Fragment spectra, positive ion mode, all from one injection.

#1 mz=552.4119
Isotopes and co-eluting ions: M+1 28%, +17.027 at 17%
57.071 18 C4H9+
83.086 20 C6H11+
89.060 61 C4H9O2+
95.086 19 C7H11+
107.086 18 C8H11+
121.102 25
133.086 58 C6H13O3+
135.117 100
191.180 23 C14H23+
239.150 17 C10H23O6+
Annotation?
Ion formula probably C28H58NO9+. Estimated probability 0.64. It comes off at 15.1 min. CE 27.5.

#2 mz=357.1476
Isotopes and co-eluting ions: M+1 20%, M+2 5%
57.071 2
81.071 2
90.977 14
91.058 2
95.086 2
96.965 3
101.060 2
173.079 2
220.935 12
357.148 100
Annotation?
By mass alone: 101.060 C5H9O2+, 95.086 C7H11+, 81.071 C6H9+, 57.071 C4H9+. No confident formula. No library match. It comes off at 15.0 min. CE 27.5.

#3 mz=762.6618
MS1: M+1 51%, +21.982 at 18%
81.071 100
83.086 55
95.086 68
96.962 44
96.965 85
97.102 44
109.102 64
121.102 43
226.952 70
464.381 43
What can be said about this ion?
Ion formula probably C47H88NO6+. It comes off at 15.1 min. CE 27.5.

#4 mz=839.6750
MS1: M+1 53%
293.209 5
319.225 34 C18H32NaO3+
321.241 5 C18H34NaO3+
557.419 9 C33H58NaO5+
583.434 5
585.450 10 C35H62NaO5+
611.466 10 C37H64NaO5+
613.481 4
639.497 11 C39H68NaO5+
839.675 100 C51H92NaO7+ precursor
What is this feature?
Ion formula probably C51H92NaO7+. It comes off at 15.0 min. CE 27.5.

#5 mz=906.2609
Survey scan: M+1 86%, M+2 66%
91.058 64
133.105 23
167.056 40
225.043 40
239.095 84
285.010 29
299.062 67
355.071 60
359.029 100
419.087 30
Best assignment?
Likely siloxane background ion. Estimated probability 0.95. It comes off at 15.1 min. CE 27.5.

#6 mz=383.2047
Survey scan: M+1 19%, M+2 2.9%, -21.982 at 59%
57.071 1 C4H9+ (*CCCC)
71.086 2 C5H11+
81.071 1 C6H9+
95.086 1 C7H11+
96.965 1
207.063 1 C9H12NaO4+
267.121 7 C12H20NaO5+
281.137 5 C13H22NaO5+
327.142 17 C14H24NaO7+
383.205 100 C18H32NaO7+ precursor
Best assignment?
Likely Tributyl citrate, CCCCOC(=O)CC(O)(CC(=O)OCCCC)C(=O)OCCCC (C18H32O7, [M+Na]+). Class: Carboxylic acids and derivatives. Estimated probability 0.89. It comes off at 15.1 min. CE 27.5.
Chance of each structure for C18H32O7 [M+Na]+: Tributyl citrate, CCCCOC(=O)CC(O)(CC(=O)OCCCC)C(=O)OCCCC 0.89; tris(2-methylpropyl) 2-hydroxypropane-1,2,3-tricarboxylate, CC(C)COC(=O)CC(O)(CC(=O)OCC(C)C)C(=O)OCC(C)C 0.06; something else 0.05

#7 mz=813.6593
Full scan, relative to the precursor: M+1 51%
95.086 3 C7H11+
265.178 5 C14H26NaO3+
293.210 9 C16H30NaO3+
319.225 32 C18H32NaO3+
495.444 4 C31H59O4+
557.420 15 C33H58NaO5+
559.432 3
585.451 13 C35H62NaO5+
613.482 13 C37H66NaO5+
813.660 100 C49H90NaO7+ precursor
Which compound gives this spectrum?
Ion formula probably C49H90NaO7+. It comes off at 15.0 min. CE 27.5.

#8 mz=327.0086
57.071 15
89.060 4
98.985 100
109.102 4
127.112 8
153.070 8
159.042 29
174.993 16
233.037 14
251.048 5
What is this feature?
Ion formula probably C9H19Cl3O4P+. The spectrum may be mixed. It comes off at 15.1 min. CE 27.5.

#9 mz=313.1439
57.071 12 C4H9+
65.985 5
71.086 9 C5H11+
81.071 5 C6H9+
85.102 7 C6H13+
91.055 100 C7H7+
95.086 7 C7H11+
149.024 30 C8H5O3+
191.071 5 C11H11O3+
209.082 9 C11H13O4+
What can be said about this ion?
[M+H]+ of C19H20O4; probably Benzyl butyl phthalate, CCCCOC(=O)c1ccccc1C(=O)OCc1ccccc1 or a near isomer. Class: Benzene and substituted derivatives. Estimated probability 0.89. The spectrum may be mixed. It comes off at 15.0 min. CE 27.5.
Chance of each structure for C19H20O4 [M+H]+: Benzyl butyl phthalate, CCCCOC(=O)c1ccccc1C(=O)OCc1ccccc1 0.89; something else 0.11

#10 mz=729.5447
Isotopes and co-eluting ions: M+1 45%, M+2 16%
83.086 20 C6H11+
89.060 88
96.962 23
107.086 24 C8H11+
121.102 27
133.086 71
135.117 100
136.121 28
149.117 19
447.361 28 C27H52KO2+
What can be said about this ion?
Ion formula probably C43H78KO6+. It comes off at 15.1 min. CE 27.5.

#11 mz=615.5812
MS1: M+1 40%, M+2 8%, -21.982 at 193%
57.071 1 C4H9+
71.086 1 C5H11+
85.102 1 C6H13+
89.060 3
96.963 1
133.086 2
149.118 1
177.112 1
615.581 100 C38H76N2NaO2+ precursor
Identity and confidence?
[M+Na]+ of C38H76N2O2; probably CCCCCCCCCCCCCCCCCC(=O)NCCNC(=O)CCCCCCCCCCCCCCCCC or a near isomer. Class: Fatty Acyls. Another ion of the same compound would help confirm this. Estimated probability 0.71. It comes off at 15.0 min. CE 27.5.

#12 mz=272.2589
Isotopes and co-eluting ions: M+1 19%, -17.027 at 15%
57.071 5 C4H9+
58.066 7 C3H8N+
71.086 3 C5H11+
85.102 2 C6H13+
90.055 2 C3H8NO2+
90.977 3
104.071 19 C4H10NO2+
109.102 1 C8H13+
237.186 1
272.259 100 C16H34NO2+ precursor
Which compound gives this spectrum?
[M+H]+ of C16H33NO2; probably 2-(Dodecyldimethylammonio)acetate, CCCCCCCCCCCC[N+](C)(C)CC(=O)[O-] or a near isomer. Estimated probability 0.72. It comes off at 15.1 min. CE 27.5.
Chance of each structure for C16H33NO2 [M+H]+: 2-(Dodecyldimethylammonio)acetate, CCCCCCCCCCCC[N+](C)(C)CC(=O)[O-] 0.72; something else 0.28

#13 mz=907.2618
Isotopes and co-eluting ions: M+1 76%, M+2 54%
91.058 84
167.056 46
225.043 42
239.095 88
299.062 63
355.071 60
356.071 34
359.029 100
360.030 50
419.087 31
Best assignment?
Likely siloxane background ion. Estimated probability 0.95. It comes off at 15.1 min. CE 27.5.

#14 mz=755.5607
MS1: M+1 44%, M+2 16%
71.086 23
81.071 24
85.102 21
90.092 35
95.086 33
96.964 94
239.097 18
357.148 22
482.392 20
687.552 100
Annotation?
Composition C45H80KO6+; not identified further. Another ion of the same compound would help confirm this. It comes off at 15.0 min. CE 27.5.

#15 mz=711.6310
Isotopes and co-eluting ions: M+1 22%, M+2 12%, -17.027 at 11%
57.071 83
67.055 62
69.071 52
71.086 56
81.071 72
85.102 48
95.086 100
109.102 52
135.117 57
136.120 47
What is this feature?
By mass alone: 109.102 C8H13+, 95.086 C7H11+, 85.102 C6H13+, 81.071 C6H9+, 71.086 C5H11+, 69.071 C5H9+, 67.055 C5H7+, 57.071 C4H9+. No confident formula. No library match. It comes off at 15.1 min. CE 27.5.

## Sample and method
Source: Homo sapiens
Acquired on: Thermo Q Exactive Orbitrap
Study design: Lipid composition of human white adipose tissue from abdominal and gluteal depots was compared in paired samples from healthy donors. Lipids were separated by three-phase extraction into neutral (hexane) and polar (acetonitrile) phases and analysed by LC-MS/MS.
Sample metadata: clinical group: healthy; extract: hexane phase (neutral lipids); material: adipose tissue; chromatography: Reversed phase; Thermo Accucore C18 (150 x 2.1mm,2.6um); extraction phase: HEX
Data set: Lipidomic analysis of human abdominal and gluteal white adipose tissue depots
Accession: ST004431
